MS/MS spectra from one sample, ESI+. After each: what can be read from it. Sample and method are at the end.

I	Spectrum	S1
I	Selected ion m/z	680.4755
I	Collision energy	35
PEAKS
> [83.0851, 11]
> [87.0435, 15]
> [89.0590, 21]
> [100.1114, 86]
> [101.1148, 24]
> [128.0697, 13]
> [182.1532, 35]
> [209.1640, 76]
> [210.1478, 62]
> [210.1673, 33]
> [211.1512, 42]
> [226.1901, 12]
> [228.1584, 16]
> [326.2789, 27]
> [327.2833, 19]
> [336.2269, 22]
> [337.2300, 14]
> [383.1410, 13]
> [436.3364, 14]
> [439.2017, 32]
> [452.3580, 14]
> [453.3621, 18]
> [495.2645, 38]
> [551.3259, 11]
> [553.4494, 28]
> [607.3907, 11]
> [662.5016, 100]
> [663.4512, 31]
Tentative composition C42H67NO4P+. This scan alone may not settle the call. The spectrum may be mixed. It comes off at 5.1 min.

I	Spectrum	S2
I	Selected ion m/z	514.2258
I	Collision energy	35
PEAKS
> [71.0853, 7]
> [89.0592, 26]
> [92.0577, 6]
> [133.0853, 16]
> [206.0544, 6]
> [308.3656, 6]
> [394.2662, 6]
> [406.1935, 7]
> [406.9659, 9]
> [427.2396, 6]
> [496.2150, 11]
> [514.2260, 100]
Tentative composition C23H33N5NaO7+. This scan alone may not settle the call. The spectrum may be mixed. It comes off at 5.1 min.
Fragment ions: 71.0853 C5H11+ | 89.0592 C4H9O2+ | 133.0853 C6H13O3+ | 206.0544 C9H8N3O3+ | 406.1935 C18H29N3NaO6+ | 496.2150 C23H31N5NaO6+ (H2O lost) | 514.2260 precursor

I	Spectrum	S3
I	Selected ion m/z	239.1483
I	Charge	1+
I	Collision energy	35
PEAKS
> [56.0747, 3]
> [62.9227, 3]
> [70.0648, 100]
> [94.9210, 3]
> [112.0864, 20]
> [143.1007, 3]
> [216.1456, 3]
Unassigned. It comes off at 5.2 min.

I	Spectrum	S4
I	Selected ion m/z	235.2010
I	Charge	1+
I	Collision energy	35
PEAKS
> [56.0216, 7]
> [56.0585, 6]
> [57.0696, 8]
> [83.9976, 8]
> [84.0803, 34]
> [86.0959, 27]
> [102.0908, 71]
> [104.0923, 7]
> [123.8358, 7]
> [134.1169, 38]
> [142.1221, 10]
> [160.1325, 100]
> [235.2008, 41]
[M+H]+ of C11H26N2O3; best candidate, uncertain: 1-[2-[bis(2-hydroxypropyl)amino]ethylamino]propan-2-ol, CC(O)CNCCN(CC(C)O)CC(C)O. It comes off at 5.3 min.
Possible structures for C11H26N2O3 [M+H]+ (probability): 1-[2-[bis(2-hydroxypropyl)amino]ethylamino]propan-2-ol, CC(O)CNCCN(CC(C)O)CC(C)O 0.59 | other 0.41
Fragment ions: 57.0696 C4H9+ | 84.0803 C5H10N+ | 86.0959 C5H12N+ | 102.0908 C5H12NO+ | 134.1169 C6H16NO2+ | 142.1221 C8H16NO+ (C3H11NO2 lost) | 160.1325 C8H18NO2+ (C3H9NO lost) | 235.2008 precursor

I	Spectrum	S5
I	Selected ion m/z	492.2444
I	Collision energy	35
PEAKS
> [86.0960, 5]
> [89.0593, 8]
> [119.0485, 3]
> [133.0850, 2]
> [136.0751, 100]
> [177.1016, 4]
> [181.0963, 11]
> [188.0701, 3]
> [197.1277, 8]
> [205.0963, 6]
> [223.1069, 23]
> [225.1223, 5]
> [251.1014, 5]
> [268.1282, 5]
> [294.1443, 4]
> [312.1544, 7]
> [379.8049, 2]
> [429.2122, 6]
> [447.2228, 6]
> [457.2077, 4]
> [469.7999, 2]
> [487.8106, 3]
Likely formula C23H33N5O7 ([M+H]+, ion C23H34N5O7+). It comes off at 5.1 min.
Possible structures for C23H33N5O7 [M+H]+ (probability): CC(C)CC(NC(=O)C1CCC(=O)N1)C(=O)NC(CO)C(=O)NC(Cc1ccc(O)cc1)C(N)=O (in silico) 0.14 | other 0.86
Fragment ions: 86.0960 C5H12N+ | 89.0593 C4H9O2+ | 136.0751 C8H10NO+ | 177.1016 C10H13N2O+ | 181.0963 C9H13N2O2+ | 197.1277 C10H17N2O2+ | 205.0963 C11H13N2O2+ | 223.1069 C11H15N2O3+ | 225.1223 C11H17N2O3+ | 251.1014 C12H15N2O4+ | 268.1282 C12H18N3O4+ | 294.1443 C14H20N3O4+ | 312.1544 C14H22N3O5+ | 429.2122 C22H29N4O5+ (CH5NO2 lost) | 447.2228 C22H31N4O6+ (CH3NO lost)

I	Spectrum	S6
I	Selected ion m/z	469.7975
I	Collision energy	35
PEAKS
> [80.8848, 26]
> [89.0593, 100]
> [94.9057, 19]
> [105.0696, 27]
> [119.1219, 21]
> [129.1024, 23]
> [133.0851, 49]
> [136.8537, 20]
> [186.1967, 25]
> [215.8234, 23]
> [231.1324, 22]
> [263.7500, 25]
No annotation. The spectrum may be mixed. It comes off at 5.2 min.

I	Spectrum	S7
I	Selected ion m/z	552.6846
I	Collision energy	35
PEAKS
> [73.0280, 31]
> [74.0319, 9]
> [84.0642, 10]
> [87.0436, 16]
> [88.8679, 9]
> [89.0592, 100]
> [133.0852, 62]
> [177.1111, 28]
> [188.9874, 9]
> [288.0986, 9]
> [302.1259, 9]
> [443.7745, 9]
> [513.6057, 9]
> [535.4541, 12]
No confident match or formula. The spectrum may be mixed. It comes off at 5.3 min.

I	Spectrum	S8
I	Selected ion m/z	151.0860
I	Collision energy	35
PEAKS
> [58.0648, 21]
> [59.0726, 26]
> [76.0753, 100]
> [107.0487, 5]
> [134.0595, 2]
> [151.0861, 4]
Tentative composition C8H11N2O+. The spectrum may be mixed. It comes off at 5.3 min.

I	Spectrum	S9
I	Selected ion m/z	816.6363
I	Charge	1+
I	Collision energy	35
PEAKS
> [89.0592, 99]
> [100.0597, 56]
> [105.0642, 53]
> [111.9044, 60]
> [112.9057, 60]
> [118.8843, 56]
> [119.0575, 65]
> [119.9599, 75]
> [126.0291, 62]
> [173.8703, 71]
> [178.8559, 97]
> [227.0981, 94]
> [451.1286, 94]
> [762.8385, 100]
The ion is C42H90NO13+. This scan alone may not settle the call. Some main peaks are unassigned, so the spectrum may be mixed. It comes off at 5.1 min.

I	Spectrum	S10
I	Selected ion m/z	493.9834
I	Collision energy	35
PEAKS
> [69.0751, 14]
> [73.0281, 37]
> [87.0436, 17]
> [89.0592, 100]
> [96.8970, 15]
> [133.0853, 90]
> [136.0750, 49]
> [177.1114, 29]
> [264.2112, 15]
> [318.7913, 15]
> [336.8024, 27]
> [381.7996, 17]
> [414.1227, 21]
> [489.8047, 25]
No annotation. The spectrum may be mixed. It comes off at 5.1 min.

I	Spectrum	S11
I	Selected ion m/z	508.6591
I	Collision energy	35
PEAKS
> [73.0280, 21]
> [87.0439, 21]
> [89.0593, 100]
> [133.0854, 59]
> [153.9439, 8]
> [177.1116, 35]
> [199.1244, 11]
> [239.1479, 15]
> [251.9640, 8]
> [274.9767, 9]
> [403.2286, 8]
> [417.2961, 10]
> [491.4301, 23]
No confident match or formula. The spectrum may be mixed. It comes off at 5.3 min.

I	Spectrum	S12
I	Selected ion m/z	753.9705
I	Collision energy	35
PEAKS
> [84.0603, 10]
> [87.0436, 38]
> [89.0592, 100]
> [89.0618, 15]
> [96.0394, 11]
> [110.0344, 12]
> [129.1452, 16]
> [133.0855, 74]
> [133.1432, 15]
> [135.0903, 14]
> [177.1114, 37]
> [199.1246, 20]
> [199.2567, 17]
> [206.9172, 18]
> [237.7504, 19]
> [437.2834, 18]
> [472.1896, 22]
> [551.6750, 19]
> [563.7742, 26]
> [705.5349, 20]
Unknown. The spectrum may be mixed. It comes off at 5.2 min.

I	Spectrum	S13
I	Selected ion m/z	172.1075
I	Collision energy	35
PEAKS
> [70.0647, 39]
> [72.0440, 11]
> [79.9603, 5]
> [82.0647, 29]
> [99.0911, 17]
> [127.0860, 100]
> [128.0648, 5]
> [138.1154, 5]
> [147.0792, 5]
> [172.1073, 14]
Likely formula C7H13N3O2 ([M+H]+, ion C7H14N3O2+). It comes off at 5.1 min.
Possible structures (probability): 1-(2-amino-2-oxoethyl)pyrrolidine-2-carboxamide, NC(=O)CN1CCCC1C(N)=O as [M+H]+ 0.32 | Cyclo-prolylglycine, O=C1NCC(=O)N2CCCC12 as [M+NH4]+ 0.18 | other 0.50
Fragment ions: 70.0647 C4H8N+ | 72.0440 C3H6NO+ | 82.0647 C5H8N+ (C2H6N2O2 lost) | 99.0911 C5H11N2+ (C2H3NO2 lost) | 127.0860 C6H11N2O+ (CH3NO lost) | 172.1073 precursor

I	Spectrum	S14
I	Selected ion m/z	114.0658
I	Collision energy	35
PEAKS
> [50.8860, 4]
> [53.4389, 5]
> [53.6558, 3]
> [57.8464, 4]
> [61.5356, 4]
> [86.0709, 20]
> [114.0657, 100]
[M+H]+ of C4H7N3O; best candidate, uncertain: Creatinine, CN1CC(=O)NC1=N. This scan alone may not settle the call. It comes off at 5.2 min.
Possible structures for C4H7N3O [M+H]+ (probability): Creatinine, CN1CC(=O)NC1=N 0.55 | other 0.45
Fragment ions: 86.0709 C3H8N3+ (CO lost) | 114.0657 precursor

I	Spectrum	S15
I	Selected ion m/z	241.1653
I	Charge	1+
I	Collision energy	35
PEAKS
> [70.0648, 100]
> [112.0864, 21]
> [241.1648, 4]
Tentative composition C11H21N4O2+. It comes off at 5.3 min.
Fragment ions: 70.0648 C4H8N+ | 112.0864 C5H10N3+ | 241.1648 precursor

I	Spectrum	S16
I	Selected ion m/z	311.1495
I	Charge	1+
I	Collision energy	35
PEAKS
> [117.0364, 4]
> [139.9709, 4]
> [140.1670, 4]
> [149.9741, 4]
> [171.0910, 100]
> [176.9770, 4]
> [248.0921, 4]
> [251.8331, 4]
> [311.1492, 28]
Tentative composition C17H19N4O2+. It comes off at 5.2 min.
Fragment ions: 171.0910 C11H11N2+ | 311.1492 precursor

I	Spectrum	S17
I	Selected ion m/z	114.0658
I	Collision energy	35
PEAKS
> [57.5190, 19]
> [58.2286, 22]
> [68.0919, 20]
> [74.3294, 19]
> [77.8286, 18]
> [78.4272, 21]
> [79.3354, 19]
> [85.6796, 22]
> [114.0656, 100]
Tentative composition C4H8N3O+. This scan alone may not settle the call. It comes off at 5.1 min.

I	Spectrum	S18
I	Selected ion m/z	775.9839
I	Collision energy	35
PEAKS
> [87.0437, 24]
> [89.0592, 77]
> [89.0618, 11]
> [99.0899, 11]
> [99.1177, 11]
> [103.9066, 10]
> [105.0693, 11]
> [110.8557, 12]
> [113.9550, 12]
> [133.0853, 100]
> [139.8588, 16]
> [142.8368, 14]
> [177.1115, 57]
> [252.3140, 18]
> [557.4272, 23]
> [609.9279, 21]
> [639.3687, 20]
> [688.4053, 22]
No annotation. The spectrum may be mixed. It comes off at 5.1 min.

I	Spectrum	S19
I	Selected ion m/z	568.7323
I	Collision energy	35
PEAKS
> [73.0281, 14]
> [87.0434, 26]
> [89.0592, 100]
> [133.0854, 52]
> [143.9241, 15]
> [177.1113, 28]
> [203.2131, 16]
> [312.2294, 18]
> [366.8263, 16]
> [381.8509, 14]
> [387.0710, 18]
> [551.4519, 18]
Unassigned. The spectrum may be mixed. It comes off at 5.0 min.

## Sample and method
Source: Homo sapiens
MS platform: Obitrap ID-X Tribrid
Time: 219 days post-mortem
Material: tibial bone
Clinical group: deceased body donor
Method: HILIC, positive ESI, metabolomics
Decomposition stage: Skeletonised
Title: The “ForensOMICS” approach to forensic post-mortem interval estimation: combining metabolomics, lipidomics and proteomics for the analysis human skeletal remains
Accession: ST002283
